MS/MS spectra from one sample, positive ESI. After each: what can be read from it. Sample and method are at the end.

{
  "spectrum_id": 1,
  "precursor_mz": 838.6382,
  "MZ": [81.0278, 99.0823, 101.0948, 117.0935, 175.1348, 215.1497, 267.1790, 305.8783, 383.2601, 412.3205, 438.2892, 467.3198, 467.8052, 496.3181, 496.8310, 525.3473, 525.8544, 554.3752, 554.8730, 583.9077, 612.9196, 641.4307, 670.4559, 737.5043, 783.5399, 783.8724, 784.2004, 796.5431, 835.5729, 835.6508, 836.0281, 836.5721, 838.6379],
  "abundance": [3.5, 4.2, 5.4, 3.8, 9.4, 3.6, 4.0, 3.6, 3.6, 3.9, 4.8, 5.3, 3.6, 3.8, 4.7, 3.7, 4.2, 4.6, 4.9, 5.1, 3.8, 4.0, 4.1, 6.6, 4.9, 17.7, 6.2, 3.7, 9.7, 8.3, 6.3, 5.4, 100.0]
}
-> Tentative composition C46H89NNaO10+. Another ion of the same compound would help confirm this. RT = 9.9 min

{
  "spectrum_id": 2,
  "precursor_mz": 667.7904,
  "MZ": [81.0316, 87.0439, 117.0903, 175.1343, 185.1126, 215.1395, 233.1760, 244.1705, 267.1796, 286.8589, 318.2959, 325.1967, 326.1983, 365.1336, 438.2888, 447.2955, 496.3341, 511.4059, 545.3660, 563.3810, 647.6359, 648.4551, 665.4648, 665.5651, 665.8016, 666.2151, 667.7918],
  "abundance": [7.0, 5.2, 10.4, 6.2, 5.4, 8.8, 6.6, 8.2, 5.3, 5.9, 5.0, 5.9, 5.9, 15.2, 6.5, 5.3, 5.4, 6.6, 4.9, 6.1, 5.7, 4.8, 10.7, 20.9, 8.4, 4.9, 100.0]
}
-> Reads as inorganic or metal-containing ion. A better scan would help confirm this. Estimated probability 0.77. RT = 9.9 min

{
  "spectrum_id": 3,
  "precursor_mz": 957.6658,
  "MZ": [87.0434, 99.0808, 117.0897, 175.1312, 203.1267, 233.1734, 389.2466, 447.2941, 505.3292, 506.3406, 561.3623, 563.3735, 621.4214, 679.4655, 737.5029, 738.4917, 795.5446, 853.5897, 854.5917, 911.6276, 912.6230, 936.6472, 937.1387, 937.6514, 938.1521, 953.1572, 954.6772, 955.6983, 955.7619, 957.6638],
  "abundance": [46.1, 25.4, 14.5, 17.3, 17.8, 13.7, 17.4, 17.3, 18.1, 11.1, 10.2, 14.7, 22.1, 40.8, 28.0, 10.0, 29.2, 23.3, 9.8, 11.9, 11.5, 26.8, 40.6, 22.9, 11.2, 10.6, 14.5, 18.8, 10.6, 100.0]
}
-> Low-mass fragments fit 99.0808 C6H11O+, 87.0434 C4H7O2+. No confident formula. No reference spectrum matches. RT = 9.9 min

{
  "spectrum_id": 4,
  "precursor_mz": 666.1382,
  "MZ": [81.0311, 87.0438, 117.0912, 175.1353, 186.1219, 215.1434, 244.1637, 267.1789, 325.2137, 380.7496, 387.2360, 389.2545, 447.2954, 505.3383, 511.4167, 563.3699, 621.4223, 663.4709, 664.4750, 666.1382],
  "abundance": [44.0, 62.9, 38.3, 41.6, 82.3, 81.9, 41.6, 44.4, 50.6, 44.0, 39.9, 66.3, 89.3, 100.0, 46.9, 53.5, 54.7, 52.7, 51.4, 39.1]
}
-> Reads as inorganic or metal-containing ion. A better scan would help confirm this. Estimated probability 0.74. RT = 9.9 min

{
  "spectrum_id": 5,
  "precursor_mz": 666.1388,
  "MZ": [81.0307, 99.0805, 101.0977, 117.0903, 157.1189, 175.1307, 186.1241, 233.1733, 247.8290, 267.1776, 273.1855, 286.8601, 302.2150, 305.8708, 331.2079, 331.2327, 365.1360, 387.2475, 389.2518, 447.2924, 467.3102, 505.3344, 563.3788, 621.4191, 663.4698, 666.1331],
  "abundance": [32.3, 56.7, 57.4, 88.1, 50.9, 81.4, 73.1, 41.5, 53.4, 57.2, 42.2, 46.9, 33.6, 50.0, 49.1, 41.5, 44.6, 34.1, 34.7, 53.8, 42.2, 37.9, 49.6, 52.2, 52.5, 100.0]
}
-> Reads as inorganic or metal-containing ion. A better scan would help confirm this. Estimated probability 0.78. RT = 10.0 min

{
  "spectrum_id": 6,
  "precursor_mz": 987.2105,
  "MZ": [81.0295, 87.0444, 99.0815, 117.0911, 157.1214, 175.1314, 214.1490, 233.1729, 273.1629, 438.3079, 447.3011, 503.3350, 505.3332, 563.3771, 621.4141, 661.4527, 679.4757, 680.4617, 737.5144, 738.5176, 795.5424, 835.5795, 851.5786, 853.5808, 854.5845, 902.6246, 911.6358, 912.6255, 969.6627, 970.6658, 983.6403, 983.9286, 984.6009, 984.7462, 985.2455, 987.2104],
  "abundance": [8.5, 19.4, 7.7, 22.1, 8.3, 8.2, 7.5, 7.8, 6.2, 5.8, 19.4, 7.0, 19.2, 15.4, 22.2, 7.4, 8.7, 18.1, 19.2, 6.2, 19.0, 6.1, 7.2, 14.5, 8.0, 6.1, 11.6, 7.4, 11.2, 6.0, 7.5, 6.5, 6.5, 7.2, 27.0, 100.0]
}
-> Low-mass fragments fit 117.0911 C6H13O2+, 87.0444 C4H7O2+. No confident formula. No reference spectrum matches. RT = 10.0 min

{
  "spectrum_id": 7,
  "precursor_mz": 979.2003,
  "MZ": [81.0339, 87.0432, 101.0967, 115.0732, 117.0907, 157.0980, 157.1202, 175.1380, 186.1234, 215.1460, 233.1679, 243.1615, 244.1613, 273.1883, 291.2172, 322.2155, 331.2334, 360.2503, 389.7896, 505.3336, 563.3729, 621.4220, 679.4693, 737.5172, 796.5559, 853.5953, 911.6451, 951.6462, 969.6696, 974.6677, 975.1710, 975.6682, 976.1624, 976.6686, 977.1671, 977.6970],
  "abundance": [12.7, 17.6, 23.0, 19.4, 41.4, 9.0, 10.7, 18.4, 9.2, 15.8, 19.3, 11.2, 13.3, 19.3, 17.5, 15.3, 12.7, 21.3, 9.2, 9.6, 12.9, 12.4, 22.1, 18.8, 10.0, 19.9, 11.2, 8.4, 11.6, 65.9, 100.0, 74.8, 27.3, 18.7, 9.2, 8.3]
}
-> Low-mass fragments fit 101.0967 C6H13O+, 87.0432 C4H7O2+, 81.0339 C5H5O+. No confident formula. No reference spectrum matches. RT = 10.0 min

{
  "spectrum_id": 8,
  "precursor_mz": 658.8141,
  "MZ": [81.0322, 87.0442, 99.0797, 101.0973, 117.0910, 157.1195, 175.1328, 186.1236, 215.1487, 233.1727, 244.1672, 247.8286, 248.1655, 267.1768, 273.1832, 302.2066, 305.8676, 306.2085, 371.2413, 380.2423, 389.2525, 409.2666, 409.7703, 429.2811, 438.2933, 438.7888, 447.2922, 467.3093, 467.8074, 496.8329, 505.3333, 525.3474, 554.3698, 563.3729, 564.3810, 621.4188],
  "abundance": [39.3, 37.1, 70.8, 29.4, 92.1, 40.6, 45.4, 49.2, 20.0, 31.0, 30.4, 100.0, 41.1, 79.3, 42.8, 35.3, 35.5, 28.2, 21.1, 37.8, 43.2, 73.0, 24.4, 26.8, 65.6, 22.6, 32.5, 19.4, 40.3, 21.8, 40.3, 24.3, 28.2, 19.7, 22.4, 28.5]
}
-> Low-mass fragments fit 117.0910 C6H13O2+, 87.0442 C4H7O2+. No confident formula. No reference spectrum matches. RT = 10.0 min

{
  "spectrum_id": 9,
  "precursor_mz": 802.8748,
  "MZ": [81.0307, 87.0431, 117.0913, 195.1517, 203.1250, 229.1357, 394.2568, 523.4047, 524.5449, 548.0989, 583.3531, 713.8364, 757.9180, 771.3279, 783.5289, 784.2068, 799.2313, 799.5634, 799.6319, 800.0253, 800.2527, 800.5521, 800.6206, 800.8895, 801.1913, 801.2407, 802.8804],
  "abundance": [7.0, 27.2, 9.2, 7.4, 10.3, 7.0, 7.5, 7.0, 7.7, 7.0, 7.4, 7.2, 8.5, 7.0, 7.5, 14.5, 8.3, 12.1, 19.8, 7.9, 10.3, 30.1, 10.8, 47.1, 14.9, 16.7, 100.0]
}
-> Low-mass fragments fit 117.0913 C6H13O2+, 87.0431 C4H7O2+. No confident formula. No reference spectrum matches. RT = 10.1 min

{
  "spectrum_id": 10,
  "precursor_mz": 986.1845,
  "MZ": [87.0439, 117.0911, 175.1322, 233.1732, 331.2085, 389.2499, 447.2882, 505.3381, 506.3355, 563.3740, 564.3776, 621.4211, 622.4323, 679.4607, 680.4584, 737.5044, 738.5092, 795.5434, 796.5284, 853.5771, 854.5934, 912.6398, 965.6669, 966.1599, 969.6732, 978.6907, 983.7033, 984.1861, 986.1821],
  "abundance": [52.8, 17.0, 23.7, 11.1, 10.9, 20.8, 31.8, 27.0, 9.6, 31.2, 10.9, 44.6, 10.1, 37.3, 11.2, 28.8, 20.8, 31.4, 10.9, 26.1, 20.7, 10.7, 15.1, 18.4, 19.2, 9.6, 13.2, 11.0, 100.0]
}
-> Low-mass fragments fit 117.0911 C6H13O2+, 87.0439 C4H7O2+. No confident formula. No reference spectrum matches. RT = 10.1 min

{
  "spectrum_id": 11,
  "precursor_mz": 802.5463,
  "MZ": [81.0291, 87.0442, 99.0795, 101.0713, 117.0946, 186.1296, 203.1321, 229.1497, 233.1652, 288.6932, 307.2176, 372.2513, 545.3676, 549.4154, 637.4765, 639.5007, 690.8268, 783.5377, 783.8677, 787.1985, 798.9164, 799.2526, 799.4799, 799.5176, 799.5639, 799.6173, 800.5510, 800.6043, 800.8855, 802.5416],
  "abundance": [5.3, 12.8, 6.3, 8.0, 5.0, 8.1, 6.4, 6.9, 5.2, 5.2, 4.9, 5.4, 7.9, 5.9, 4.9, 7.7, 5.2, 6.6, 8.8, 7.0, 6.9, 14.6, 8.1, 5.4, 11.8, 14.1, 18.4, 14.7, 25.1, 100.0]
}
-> Low-mass fragments fit 101.0713 C4H9N2O+, 87.0442 C4H7O2+. No confident formula. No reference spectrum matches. RT = 10.1 min

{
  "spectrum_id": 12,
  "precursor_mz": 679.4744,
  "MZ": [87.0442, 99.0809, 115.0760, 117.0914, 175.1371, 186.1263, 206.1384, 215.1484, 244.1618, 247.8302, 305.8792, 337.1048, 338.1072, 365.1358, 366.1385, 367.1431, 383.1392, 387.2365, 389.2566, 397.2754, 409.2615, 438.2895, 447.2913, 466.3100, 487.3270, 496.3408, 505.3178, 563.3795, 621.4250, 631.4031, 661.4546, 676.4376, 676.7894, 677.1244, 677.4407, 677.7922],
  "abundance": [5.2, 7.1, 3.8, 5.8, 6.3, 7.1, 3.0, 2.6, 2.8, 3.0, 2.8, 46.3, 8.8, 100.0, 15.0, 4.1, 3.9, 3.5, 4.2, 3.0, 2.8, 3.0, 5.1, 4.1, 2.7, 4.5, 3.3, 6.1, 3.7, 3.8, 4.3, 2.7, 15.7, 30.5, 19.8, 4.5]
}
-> Low-mass fragments fit 117.0914 C6H13O2+, 99.0809 C6H11O+, 87.0442 C4H7O2+. No confident formula. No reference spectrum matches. RT = 10.2 min

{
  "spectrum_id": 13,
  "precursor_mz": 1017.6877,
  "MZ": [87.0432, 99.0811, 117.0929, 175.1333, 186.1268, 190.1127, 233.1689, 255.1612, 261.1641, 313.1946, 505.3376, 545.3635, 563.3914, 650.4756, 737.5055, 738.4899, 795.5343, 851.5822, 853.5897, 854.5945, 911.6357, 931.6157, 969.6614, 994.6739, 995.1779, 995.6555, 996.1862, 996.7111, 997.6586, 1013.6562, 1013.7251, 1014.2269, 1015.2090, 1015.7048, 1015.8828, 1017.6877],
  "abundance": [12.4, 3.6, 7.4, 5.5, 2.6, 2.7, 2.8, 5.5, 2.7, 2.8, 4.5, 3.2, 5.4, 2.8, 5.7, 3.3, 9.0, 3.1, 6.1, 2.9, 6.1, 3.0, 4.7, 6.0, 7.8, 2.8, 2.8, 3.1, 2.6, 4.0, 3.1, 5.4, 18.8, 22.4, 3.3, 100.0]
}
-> Low-mass fragments fit 99.0811 C6H11O+, 87.0432 C4H7O2+. No confident formula. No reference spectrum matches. RT = 10.2 min

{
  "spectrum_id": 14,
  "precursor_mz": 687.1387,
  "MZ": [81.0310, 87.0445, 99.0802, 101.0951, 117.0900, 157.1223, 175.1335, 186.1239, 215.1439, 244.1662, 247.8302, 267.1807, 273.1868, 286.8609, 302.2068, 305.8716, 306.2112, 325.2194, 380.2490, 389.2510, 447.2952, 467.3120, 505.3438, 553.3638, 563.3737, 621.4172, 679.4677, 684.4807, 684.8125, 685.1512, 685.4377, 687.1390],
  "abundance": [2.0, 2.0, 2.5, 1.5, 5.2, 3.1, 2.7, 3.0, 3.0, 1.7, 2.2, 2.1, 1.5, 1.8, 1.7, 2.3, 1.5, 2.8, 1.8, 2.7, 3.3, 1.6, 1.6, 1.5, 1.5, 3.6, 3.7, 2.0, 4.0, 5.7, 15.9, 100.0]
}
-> Low-mass fragments fit 157.1223 C9H17O2+, 87.0445 C4H7O2+. No confident formula. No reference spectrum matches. RT = 10.2 min

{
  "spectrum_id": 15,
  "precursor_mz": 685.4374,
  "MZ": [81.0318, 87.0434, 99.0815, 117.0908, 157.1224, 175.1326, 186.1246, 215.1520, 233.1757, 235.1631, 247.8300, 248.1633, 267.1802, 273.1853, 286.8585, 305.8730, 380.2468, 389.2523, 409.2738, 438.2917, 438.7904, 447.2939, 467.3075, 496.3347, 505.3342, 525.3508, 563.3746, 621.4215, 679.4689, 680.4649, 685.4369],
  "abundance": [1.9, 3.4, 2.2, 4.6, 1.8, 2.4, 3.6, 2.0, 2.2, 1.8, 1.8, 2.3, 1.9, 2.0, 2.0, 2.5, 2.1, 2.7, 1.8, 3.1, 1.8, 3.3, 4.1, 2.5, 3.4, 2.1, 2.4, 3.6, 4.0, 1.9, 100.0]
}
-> Tentative composition C42H63NaO4P+. Another ion of the same compound would help confirm this. RT = 10.3 min

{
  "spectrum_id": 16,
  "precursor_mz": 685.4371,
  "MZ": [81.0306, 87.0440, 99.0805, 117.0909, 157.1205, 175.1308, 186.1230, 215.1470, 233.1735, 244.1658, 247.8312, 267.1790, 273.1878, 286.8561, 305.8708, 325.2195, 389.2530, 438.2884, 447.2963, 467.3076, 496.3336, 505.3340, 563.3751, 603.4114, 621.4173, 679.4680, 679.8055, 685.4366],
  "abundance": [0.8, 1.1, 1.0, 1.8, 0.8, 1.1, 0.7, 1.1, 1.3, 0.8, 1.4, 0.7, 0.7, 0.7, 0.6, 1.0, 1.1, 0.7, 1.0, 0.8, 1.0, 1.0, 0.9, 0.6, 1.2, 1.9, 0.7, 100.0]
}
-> Tentative composition C42H63NaO4P+. Another ion of the same compound would help confirm this. RT = 10.3 min

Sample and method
Source: Homo sapiens
MS platform: maXis
Preparation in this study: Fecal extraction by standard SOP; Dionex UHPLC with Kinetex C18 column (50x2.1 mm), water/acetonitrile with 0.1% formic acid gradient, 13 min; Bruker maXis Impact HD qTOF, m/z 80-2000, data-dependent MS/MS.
Material: feces
Dataset: Danone fermentation study
Keywords: fecal, fermentation, fermented foods
